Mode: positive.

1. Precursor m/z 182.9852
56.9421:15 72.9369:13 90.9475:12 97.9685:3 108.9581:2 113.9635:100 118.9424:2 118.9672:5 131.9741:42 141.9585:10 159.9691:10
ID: Reads as inorganic or metal-containing ion. Confidence 0.80. RT = 4.4 min

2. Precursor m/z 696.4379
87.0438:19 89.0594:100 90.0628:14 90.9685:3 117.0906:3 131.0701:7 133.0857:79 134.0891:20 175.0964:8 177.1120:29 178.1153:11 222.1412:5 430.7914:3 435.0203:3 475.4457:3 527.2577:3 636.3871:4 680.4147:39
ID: [M+NH4]+ of C30H62O16, probably HO-PEG15-OH, OCCOCCOCCOCCOCCOCCOCCOCCOCCOCCOCCOCCOCCOCCOCCO. Confidence 0.85. RT = 4.4 min.
Chance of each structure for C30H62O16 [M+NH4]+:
  HO-PEG15-OH, OCCOCCOCCOCCOCCOCCOCCOCCOCCOCCOCCOCCOCCOCCOCCO, p=85%
  other, p=15%
Annotated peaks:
  m/z 87.0438 C4H7O2+
  m/z 89.0594 C4H9O2+ (piece *CCOCCO)
  m/z 131.0701 C6H11O3+
  m/z 133.0857 C6H13O3+ (piece *CCOCCOCCO)
  m/z 175.0964 C8H15O4+
  m/z 177.1120 C8H17O4+ (piece *CCOCCOCCOCCO)

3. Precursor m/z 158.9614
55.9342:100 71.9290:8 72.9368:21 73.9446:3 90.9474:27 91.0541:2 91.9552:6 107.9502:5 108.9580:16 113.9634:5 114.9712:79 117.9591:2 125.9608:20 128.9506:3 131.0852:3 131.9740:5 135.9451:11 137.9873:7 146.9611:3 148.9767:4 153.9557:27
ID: Reads as inorganic or metal-containing ion. Confidence 0.80. RT = 4.4 min

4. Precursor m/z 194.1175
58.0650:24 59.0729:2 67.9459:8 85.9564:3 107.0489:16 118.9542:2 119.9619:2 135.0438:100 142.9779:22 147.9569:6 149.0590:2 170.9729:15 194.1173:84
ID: Ion C11H16NO2+, likely [M]+ of C11H16NO2; structure open. Confidence 0.84. RT = 4.4 min.
Chance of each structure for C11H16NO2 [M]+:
  (4-carboxyphenyl)methyl-trimethylazanium, C[N+](C)(C)Cc1ccc(C(=O)O)cc1, p=55%
  (3-carboxyphenyl)methyl-trimethylazanium, C[N+](C)(C)Cc1cccc(C(=O)O)c1, p=6%
  other, p=39%
Annotated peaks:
  m/z 58.0650 C3H8N+
  m/z 107.0489 C7H7O+
  m/z 135.0438 C8H7O2+
  m/z 194.1173 C11H16NO2+ precursor

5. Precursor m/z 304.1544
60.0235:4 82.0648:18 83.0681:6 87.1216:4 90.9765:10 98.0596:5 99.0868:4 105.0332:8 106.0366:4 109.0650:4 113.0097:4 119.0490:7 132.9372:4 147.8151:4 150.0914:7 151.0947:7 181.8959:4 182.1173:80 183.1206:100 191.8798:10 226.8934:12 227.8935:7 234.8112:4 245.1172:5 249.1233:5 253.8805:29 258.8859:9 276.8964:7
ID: [M+H]+ of C17H21NO4; best candidate, uncertain: Cocaine, COC(=O)C1C(OC(=O)c2ccccc2)CC2CCC1N2C. Much of the strong signal is not assigned to this ion. RT = 4.4 min

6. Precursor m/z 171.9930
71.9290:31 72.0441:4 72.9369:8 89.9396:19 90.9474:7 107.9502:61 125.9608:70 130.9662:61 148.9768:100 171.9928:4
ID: Reads as inorganic or metal-containing ion. Confidence 0.80. RT = 4.5 min

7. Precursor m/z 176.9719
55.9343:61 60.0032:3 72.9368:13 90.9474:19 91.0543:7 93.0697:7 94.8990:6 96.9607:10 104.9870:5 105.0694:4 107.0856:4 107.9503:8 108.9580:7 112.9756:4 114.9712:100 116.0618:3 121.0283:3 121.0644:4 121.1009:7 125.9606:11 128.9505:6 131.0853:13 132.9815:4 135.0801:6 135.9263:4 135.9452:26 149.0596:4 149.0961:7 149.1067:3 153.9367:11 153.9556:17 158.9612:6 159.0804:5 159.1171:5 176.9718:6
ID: Reads as inorganic or metal-containing ion. Confidence 0.80. RT = 4.5 min

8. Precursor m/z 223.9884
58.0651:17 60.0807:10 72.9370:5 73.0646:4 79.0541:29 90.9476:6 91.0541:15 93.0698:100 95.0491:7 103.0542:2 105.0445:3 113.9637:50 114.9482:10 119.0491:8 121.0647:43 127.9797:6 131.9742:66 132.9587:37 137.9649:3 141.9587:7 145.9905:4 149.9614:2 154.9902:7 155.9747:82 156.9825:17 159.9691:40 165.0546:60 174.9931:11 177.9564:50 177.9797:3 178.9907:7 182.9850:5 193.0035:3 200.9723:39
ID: Reads as inorganic or metal-containing ion. Confidence 0.80. RT = 4.5 min

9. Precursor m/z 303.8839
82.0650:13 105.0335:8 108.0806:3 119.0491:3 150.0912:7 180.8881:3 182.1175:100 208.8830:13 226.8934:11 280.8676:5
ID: Reads as inorganic or metal-containing ion. A better scan would help confirm this. Confidence 0.78. RT = 4.5 min

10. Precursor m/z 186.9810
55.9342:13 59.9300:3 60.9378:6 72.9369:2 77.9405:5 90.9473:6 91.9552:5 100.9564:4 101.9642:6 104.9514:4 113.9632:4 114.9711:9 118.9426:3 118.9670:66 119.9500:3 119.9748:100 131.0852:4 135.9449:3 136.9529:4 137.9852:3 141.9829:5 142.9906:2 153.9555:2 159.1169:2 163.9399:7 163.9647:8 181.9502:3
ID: Reads as inorganic or metal-containing ion. Confidence 0.80. RT = 4.5 min

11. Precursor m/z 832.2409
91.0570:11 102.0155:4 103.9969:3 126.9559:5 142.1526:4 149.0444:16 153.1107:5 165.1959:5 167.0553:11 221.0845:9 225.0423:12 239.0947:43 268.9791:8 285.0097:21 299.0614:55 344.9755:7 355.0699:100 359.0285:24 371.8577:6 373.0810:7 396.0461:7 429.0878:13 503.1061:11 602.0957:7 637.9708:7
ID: Reads as siloxane background ion. Confidence 0.95. RT = 4.5 min

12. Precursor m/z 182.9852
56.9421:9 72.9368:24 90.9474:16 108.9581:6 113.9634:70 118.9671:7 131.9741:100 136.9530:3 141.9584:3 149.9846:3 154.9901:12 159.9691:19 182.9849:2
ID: Reads as inorganic or metal-containing ion. Confidence 0.80. RT = 4.5 min

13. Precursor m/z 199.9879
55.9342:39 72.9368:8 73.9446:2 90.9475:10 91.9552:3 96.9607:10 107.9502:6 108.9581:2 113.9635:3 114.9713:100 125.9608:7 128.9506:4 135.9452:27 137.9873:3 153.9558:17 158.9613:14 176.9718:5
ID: Reads as inorganic or metal-containing ion. Confidence 0.80. RT = 4.5 min

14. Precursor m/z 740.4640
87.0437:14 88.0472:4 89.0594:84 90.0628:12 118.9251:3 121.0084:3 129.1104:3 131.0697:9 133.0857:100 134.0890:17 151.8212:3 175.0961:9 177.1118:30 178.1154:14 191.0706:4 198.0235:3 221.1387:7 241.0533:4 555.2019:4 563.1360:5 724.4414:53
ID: [M+NH4]+ of C32H66O17, probably HO-PEG16-OH, OCCOCCOCCOCCOCCOCCOCCOCCOCCOCCOCCOCCOCCOCCOCCOCCO. Confidence 0.79. RT = 4.5 min.
Chance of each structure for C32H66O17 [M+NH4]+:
  HO-PEG16-OH, OCCOCCOCCOCCOCCOCCOCCOCCOCCOCCOCCOCCOCCOCCOCCOCCO, p=79%
  other, p=21%
Annotated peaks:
  m/z 87.0437 C4H7O2+
  m/z 89.0594 C4H9O2+ (piece *CCOCCO)
  m/z 131.0697 C6H11O3+
  m/z 133.0857 C6H13O3+ (piece *CCOCCOCCO)
  m/z 175.0961 C8H15O4+
  m/z 177.1118 C8H17O4+ (piece *CCOCCOCCOCCO)
  m/z 191.0706 C11H11O3+
  m/z 221.1387 C10H21O5+ (piece *CCOCCOCCOCCOCCO)

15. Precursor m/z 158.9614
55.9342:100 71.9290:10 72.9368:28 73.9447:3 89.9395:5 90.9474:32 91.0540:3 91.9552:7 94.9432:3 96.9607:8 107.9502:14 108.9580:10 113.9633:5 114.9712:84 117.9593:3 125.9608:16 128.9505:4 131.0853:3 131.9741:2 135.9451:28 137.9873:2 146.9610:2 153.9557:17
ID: Reads as inorganic or metal-containing ion. Confidence 0.80. RT = 4.5 min

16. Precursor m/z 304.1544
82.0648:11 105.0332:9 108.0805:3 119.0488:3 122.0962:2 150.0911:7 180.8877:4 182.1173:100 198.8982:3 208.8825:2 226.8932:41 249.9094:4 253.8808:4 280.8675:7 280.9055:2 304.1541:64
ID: [M+H]+ of C17H21NO4; best candidate, uncertain: Cocaine, COC(=O)C1C(OC(=O)c2ccccc2)CC2CCC1N2C. Class: Benzene and substituted derivatives. Confidence 0.61. RT = 4.5 min.
Chance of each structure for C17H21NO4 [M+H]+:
  Cocaine, COC(=O)C1C(OC(=O)c2ccccc2)CC2CCC1N2C, p=61%
  other, p=39%
Annotated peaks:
  m/z 82.0648 C5H8N+
  m/z 105.0332 C7H5O+
  m/z 150.0911 C9H12NO+
  m/z 182.1173 C10H16NO2+
  m/z 304.1541 C17H22NO4+ precursor

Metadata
Mass spectrometer: Orbitrap Fusion Lumos
Study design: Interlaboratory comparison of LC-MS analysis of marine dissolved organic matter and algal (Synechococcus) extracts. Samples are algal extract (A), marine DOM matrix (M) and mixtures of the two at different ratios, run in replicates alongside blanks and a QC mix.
Sample metadata: run type: blank; method: positive mode, MS2, Orbitrap Fusion Lumos
Dataset: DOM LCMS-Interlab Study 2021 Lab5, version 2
